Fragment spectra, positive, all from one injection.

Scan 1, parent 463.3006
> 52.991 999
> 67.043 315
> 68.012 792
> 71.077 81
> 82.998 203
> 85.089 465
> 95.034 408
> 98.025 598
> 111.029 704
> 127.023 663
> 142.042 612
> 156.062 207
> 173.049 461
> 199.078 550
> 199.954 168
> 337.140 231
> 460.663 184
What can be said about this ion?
Best ion formula, uncertain: C25H44NaO6+. This scan alone may not settle the call. It comes off at 156 s.

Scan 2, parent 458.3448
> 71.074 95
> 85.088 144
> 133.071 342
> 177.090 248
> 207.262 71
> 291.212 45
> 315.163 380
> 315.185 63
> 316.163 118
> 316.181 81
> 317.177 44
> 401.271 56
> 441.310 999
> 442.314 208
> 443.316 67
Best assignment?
Best ion formula, uncertain: C25H48NO6+. Another ion of the same compound would help confirm this. It comes off at 156 s.

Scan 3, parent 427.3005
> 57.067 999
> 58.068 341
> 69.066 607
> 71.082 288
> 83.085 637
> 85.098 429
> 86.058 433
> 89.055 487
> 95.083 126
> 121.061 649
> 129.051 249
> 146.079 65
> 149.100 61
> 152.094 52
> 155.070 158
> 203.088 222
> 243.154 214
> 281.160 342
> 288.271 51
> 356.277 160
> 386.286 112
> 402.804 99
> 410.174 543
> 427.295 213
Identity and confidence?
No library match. No formula scored well. By mass alone: 146.079 C6H12NO3+, 83.085 C6H11+. It comes off at 159 s.

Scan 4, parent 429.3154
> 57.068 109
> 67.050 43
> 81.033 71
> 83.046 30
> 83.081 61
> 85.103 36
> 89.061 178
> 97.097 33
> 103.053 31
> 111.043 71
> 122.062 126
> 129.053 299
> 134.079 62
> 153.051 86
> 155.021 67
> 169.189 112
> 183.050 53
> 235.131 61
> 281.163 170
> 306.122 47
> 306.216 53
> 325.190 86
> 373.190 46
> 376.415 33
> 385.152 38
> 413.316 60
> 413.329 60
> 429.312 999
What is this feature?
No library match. No formula scored well. By mass alone: 89.061 C4H9O2+, 57.068 C4H9+. It comes off at 159 s.

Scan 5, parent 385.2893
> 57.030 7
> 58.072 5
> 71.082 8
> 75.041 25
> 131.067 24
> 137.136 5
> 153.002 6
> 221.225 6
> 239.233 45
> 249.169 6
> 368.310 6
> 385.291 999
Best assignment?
Best ion formula, uncertain: C20H42NaO5+. Another ion of the same compound would help confirm this. It comes off at 159 s.

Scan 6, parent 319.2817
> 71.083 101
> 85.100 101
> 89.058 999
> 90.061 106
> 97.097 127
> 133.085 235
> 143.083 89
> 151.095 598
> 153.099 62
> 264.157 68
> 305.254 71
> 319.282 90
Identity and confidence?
Composition C18H39O4+; not identified further. This scan alone may not settle the call. Much of the strong signal is not assigned to this ion. It comes off at 161 s.

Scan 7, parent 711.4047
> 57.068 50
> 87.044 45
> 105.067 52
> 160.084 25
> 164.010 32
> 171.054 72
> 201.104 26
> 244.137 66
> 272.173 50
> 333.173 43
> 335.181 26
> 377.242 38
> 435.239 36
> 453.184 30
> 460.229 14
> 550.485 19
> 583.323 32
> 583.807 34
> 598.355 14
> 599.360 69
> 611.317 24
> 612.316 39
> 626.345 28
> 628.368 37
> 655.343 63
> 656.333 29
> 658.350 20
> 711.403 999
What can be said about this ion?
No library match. No formula scored well. Neutral losses: C4H8 to 655.343. By mass alone: 87.044 C4H7O2+. It comes off at 164 s.

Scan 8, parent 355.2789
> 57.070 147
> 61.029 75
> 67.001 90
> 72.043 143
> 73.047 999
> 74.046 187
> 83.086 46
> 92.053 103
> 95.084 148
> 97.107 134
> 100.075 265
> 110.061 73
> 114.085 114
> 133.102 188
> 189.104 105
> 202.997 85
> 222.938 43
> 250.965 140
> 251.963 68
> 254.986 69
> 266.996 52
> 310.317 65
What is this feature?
Reads as siloxane background ion. This scan alone may not settle the call. Confidence 0.93. It comes off at 165 s.

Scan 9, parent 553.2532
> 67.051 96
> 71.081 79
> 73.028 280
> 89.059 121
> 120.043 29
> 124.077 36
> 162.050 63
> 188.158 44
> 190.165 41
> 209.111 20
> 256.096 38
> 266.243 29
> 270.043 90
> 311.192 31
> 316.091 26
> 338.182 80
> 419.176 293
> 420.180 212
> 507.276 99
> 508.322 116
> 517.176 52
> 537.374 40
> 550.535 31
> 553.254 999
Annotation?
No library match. No formula scored well. By mass alone: 124.077 C7H10NO+, 89.059 C4H9O2+, 73.028 C3H5O2+. It comes off at 170 s.

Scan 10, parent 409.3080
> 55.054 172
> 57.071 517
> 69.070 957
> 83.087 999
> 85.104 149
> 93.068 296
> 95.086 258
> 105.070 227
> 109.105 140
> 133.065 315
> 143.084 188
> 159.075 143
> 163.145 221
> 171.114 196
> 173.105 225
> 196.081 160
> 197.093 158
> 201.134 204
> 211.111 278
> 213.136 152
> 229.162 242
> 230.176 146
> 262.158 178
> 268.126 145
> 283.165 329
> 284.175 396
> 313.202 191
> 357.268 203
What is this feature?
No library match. No formula scored well. By mass alone: 105.070 C8H9+, 95.086 C7H11+, 83.087 C6H11+, 69.070 C5H9+, 57.071 C4H9+, 55.054 C4H7+. It comes off at 171 s.

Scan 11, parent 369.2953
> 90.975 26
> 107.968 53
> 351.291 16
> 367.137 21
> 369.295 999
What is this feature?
Reads as siloxane background ion. This scan alone may not settle the call. Confidence 0.93. It comes off at 174 s.

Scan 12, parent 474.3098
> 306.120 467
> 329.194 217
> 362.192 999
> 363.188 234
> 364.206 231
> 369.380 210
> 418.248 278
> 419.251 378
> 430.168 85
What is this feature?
Best ion formula, uncertain: C28H45NO3P+. This scan alone may not settle the call. It comes off at 179 s.

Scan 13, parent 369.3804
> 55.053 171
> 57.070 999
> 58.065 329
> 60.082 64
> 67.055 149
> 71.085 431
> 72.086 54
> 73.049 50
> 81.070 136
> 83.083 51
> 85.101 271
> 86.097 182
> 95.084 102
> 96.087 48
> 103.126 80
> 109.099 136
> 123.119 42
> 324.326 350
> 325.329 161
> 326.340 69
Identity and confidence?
[M+H]+ of C23H48N2O; a weak lead is Stearamidopropyl dimethylamine, CCCCCCCCCCCCCCCCCC(=O)NCCCN(C)C or something close to it. Confidence 0.61. It comes off at 185 s.
Candidates for C23H48N2O [M+H]+, with the chance of each: 0.61 Stearamidopropyl dimethylamine, CCCCCCCCCCCCCCCCCC(=O)NCCCN(C)C; 0.05 N-[3-(dimethylamino)propyl]-16-methylheptadecanamide, CC(C)CCCCCCCCCCCCCCC(=O)NCCCN(C)C; 0.34 something else
Peak assignments: 326.340 C21H44NO+; 324.326 C21H42NO+; 95.084 C7H11+; 86.097 C5H12N+; 85.101 C6H13+; 81.070 C6H9+; 71.085 C5H11+; 67.055 C5H7+; 60.082 C3H10N+; 58.065 C3H8N+; 57.070 C4H9+; 55.053 C4H7+

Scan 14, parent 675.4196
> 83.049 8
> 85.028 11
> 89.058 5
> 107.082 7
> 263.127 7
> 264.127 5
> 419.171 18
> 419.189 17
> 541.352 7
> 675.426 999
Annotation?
Ion C40H60NaO7+, likely [M+Na]+ of C40H60O7; structure open. This scan alone may not settle the call. Confidence 0.71. It comes off at 193 s.
Peak assignments: 675.426 C40H60NaO7+ (precursor); 85.028 C4H5O2+; 83.049 C5H7O+

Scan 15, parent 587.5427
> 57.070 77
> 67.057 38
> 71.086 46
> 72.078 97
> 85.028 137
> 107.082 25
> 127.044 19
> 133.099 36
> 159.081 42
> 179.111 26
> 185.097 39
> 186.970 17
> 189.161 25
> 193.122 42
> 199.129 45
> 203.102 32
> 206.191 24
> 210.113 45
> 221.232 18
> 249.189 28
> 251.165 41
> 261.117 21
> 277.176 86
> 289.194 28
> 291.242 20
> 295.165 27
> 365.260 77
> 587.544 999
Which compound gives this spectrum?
Best ion formula, uncertain: C36H72N2NaO2+. Another ion of the same compound would help confirm this. It comes off at 198 s.

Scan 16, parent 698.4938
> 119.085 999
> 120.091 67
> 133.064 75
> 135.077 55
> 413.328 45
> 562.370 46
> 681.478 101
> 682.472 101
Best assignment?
Best ion formula, uncertain: C42H68NO7+. Confidence 0.72. It comes off at 201 s.
Candidates for C42H64O7 [M+NH4]+, with the chance of each: 0.33 CCCCCCCCCCCCCCCCCC(=O)OCC(O)C1OC(c2ccc(C)c(C)c2)OC2COC(c3ccc(C)c(C)c3)OC21; 0.67 something else
Peak assignments: 682.472 C41H64NO7+; 562.370 C32H52NO7+; 133.064 C9H9O+; 119.085 C9H11+

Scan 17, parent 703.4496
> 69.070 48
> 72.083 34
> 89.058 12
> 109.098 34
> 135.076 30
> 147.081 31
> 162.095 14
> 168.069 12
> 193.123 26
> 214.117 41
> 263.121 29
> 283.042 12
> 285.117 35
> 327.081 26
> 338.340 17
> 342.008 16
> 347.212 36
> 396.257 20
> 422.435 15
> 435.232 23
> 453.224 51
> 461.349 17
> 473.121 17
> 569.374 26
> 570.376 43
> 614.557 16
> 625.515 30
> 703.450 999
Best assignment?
Ion C42H64NaO7+, likely [M+Na]+ of C42H64O7; structure open. This scan alone may not settle the call. Confidence 0.76. It comes off at 203 s.
Candidates for C42H64O7 [M+Na]+, with the chance of each: 0.35 CCCCCCCCCCCCCCCCCC(=O)OCC(O)C1OC(c2ccc(C)c(C)c2)OC2COC(c3ccc(C)c(C)c3)OC21; 0.65 something else
Peak assignments: 703.450 C42H64NaO7+ (precursor); 461.349 C25H49O7+; 435.232 C22H36NaO7+; 193.123 C12H17O2+; 147.081 C10H11O+; 135.076 C7H12NaO+; 69.070 C5H9+

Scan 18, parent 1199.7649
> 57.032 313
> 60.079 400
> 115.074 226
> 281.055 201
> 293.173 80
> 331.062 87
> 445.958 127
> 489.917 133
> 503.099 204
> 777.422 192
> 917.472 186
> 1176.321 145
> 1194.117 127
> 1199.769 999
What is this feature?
Best ion formula, uncertain: C73H108NaO12+. This scan alone may not settle the call. Confidence 0.73. It comes off at 208 s.
Peak assignments: 1199.769 C73H108NaO12+ (precursor); 917.472 C54H70NaO11+; 281.055 C18H10NaO2+; 115.074 C6H11O2+; 57.032 C3H5O+

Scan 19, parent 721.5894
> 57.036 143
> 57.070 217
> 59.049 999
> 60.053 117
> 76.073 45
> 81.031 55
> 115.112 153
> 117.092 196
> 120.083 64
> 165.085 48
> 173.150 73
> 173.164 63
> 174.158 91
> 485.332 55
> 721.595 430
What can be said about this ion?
[M+H]+ of C51H76O2; a weak lead is CC(=CCCC(C)=CCCC(C)CCCC(C)CCCC(C)=CCC1=C(C)C(=O)c2ccccc2C1=O)CCC=C(C)CCC1C(C)=CCCC1(C)C or something close to it. This scan alone may not settle the call. Confidence 0.60. It comes off at 209 s.
Candidates for C51H76O2 [M+H]+, with the chance of each: 0.60 CC(=CCCC(C)=CCCC(C)CCCC(C)CCCC(C)=CCC1=C(C)C(=O)c2ccccc2C1=O)CCC=C(C)CCC1C(C)=CCCC1(C)C; 0.40 something else
Peak assignments: 721.595 C51H77O2+ (precursor); 117.092 C6H13O2+; 115.112 C7H15O+; 59.049 C3H7O+; 57.070 C4H9+

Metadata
Organism: Antarctic bacteria
Instrument: Agilent QTOF
Title: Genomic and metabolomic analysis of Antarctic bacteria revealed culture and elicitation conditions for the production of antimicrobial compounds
Tags: Metabolome, Antarctic, Bacteria
